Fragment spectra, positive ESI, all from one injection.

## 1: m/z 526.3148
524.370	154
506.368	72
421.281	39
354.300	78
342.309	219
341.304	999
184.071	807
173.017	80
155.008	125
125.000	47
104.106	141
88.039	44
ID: A weak lead: LPS 18:0, C24H48NO9P, [M+H]+. Confidence 0.57. Eluted at 7.1 min.

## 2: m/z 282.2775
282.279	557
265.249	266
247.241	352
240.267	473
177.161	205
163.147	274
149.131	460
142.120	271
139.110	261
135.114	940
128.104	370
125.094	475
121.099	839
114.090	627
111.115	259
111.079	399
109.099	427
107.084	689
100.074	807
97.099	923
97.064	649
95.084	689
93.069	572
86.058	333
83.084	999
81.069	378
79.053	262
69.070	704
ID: A weak lead: FA 18:1 amide, C18H35NO, [M+H]+. Confidence 0.51. Eluted at 8.0 min.

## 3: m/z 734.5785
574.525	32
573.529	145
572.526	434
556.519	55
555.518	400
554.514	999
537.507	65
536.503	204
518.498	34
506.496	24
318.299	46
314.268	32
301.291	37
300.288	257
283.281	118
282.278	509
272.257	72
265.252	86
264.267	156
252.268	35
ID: Peaks explained: 300.288 C18H38NO2+, 282.278 C18H36NO+. Ion formula C40H80NO10+; adduct and structure open. Eluted at 9.4 min.

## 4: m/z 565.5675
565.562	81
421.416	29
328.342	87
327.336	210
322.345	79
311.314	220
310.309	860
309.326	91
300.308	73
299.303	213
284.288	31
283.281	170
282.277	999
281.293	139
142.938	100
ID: Main product ions: 310.309 C20H40NO+, 299.303 C18H39N2O+, 282.277 C18H36NO+. [M+H]+ of C36H72N2O2; probably N-[2-(hexadecanoylamino)ethyl]octadecanamide, CCCCCCCCCCCCCCCCCC(=O)NCCNC(=O)CCCCCCCCCCCCCCC or a near isomer. Class: Fatty Acyls. Confidence 0.73. Eluted at 9.5 min.
Structure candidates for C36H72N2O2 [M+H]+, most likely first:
  N-[2-(hexadecanoylamino)ethyl]octadecanamide, CCCCCCCCCCCCCCCCCC(=O)NCCNC(=O)CCCCCCCCCCCCCCC: 0.73
  not listed: 0.27

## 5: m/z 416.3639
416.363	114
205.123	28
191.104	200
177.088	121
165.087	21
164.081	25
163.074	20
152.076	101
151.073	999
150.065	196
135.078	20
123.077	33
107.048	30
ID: Ranked ion formulas (unconfirmed): C26H46N3O+, score 0.44. Eluted at 10.4 min.

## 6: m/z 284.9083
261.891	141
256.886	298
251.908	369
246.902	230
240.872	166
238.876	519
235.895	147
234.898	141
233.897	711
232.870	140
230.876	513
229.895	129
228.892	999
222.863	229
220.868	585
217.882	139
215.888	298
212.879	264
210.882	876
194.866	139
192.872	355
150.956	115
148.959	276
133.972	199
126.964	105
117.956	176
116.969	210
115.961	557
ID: Likely inorganic or metal-containing ion. Confidence 0.80. Eluted at 10.6 min.

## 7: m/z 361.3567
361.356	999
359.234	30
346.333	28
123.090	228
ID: Ion formula probably C24H45N2+. Confidence 0.51. Eluted at 11.0 min.

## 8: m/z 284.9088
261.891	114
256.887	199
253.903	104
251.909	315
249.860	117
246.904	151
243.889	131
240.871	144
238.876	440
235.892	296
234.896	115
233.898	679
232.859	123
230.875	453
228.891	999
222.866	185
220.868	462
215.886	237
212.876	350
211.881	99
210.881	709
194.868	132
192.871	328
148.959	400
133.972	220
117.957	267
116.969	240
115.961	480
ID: Likely inorganic or metal-containing ion. Confidence 0.80. Eluted at 11.2 min.

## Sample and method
Source: Mus musculus
Instrument: impact
Method: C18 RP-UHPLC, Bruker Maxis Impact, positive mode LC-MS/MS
